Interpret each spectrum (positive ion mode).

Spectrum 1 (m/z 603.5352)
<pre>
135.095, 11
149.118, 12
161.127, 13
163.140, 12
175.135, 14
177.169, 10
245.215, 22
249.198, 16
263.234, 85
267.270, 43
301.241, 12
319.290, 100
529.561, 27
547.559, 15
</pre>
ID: Ion formula probably C39H71O4+. Retention time: 17.3 min.

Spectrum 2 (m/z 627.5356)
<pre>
91.054, 19 = C7H7+
93.070, 12 = C7H9+
95.085, 29 = C7H11+
97.101, 10 = C7H13+
105.070, 16 = C8H9+
109.101, 20 = C8H13+
119.086, 22 = C9H11+
121.101, 10 = C9H13+
123.117, 10 = C9H15+
133.102, 19 = C10H13+
147.117, 9 = C11H15+
203.180, 17 = C15H23+
341.306, 100 = C21H41O3+
627.536, 40 = C41H71O4+ precursor
</pre>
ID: Ion formula probably C41H71O4+. Retention time: 17.3 min.

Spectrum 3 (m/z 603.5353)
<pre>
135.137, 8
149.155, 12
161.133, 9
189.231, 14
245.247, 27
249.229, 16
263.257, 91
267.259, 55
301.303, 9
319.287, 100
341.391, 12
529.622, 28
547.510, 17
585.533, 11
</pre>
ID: Ion formula probably C39H71O4+. Retention time: 17.4 min.

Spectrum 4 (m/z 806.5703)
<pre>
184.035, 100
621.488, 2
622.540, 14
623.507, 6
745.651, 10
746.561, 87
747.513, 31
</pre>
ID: Ion formula probably C46H81NO8P+. This scan alone may not settle the call. Retention time: 17.8 min.

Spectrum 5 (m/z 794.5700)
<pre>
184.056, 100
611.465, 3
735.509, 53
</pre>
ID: Ion formula probably C45H81NO8P+. This scan alone may not settle the call. Retention time: 17.9 min.

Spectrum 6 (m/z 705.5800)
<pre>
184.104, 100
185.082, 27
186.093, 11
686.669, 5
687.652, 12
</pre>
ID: Ion formula probably C40H82O7P+. This scan alone may not settle the call. Much of the strong signal is not assigned to this ion. Retention time: 18.2 min.

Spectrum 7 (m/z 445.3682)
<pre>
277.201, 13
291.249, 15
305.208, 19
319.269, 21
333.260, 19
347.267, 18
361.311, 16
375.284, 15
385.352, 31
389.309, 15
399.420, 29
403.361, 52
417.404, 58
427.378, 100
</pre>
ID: Ion formula probably C29H49O3+. Much of the strong signal is not assigned to this ion. Retention time: 18.5 min.

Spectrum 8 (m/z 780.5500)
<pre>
122.991, 5
146.982, 60 = C2H5NaO4P+
197.901, 4
262.207, 5
317.886, 5
570.181, 4
575.503, 27
597.487, 100
721.479, 63 = C39H71NaO8P+ (loss of C3H9N)
739.248, 6
762.466, 5
780.553, 38 = C42H80NNaO8P+ precursor
</pre>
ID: C42H80NNaO8P+; most likely C42H80NO8P as [M+Na]+. No structure assigned. Retention time: 18.9 min.

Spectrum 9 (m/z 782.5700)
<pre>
184.030, 8
597.497, 3
598.495, 15 = C35H69NO4P+ (loss of C9H12O4)
599.512, 4
721.596, 10
722.548, 100 = C42H77NO6P+ (loss of C2H4O2)
723.499, 26 = C41H72O8P+ (loss of C3H9N)
</pre>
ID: Likely the lipid PC 36:4 (C44H80NO8P, [M+H]+). This scan alone may not settle the call. Retention time: 19.0 min.

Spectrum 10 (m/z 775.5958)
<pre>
146.982, 100
184.074, 6 = C5H15NO4P+
225.222, 3
272.297, 3
427.223, 2
474.298, 6 = C24H45NO6P+
570.549, 53
592.531, 67 = C37H70NO4+ (loss of C5H14NO4P)
716.524, 16 = C39H75NO8P+ (loss of C3H9N)
775.598, 5 = C42H84N2O8P+ precursor
</pre>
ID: Ion formula probably C42H84N2O8P+. This scan alone may not settle the call. Retention time: 19.4 min.

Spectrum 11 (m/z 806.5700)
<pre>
146.982, 46 = C2H5NaO4P+
184.074, 3
491.255, 3
601.521, 25 = C39H69O4+
623.503, 100
624.507, 4
747.496, 57 = C41H73NaO8P+ (loss of C3H9N)
748.504, 2
806.570, 32 = C44H82NNaO8P+ precursor
</pre>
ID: Ion formula probably C44H82NNaO8P+. Likely class: Glycerophospholipids. Retention time: 19.5 min.

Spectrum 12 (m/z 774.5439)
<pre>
184.106, 4
292.321, 2
385.326, 33
390.276, 100 = C20H41NO4P+
390.915, 3
633.555, 4
756.596, 14
</pre>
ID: Ion formula probably C45H77NO7P+. This scan alone may not settle the call. Retention time: 19.8 min.

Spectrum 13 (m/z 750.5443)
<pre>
361.289, 13 = C27H37+
364.282, 4
387.250, 2
390.292, 56
609.586, 100 = C42H75NO+•
732.616, 10
</pre>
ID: Composition C43H77NO7P+; not identified further. This scan alone may not settle the call. Retention time: 20.1 min.

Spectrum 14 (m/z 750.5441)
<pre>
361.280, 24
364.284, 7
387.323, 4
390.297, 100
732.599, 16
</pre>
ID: Ion formula probably C43H77NO7P+. Retention time: 20.5 min.

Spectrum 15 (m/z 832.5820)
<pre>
146.982, 38 = C2H5NaO4P+
341.305, 8 = C21H41O3+
489.241, 4
523.561, 2
606.705, 2
627.535, 14
649.518, 100
773.508, 14 = C43H75NaO8P+ (loss of C3H9N)
832.578, 3 = C46H84NNaO8P+ precursor
</pre>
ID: Tentatively the lipid PC 38:4 (C46H84NO8P, [M+Na]+). Retention time: 20.6 min.

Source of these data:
Organism or sample type: Homo sapiens
Instrument: LTQ Velos ETD
Study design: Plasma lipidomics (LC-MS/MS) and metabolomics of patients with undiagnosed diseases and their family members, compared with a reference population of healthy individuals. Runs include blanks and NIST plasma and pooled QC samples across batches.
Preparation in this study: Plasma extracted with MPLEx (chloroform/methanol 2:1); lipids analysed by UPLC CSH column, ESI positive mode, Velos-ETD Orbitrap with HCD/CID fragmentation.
Sample metadata: method: LC-MS/MS lipidomics, positive mode; material: blood plasma
Project: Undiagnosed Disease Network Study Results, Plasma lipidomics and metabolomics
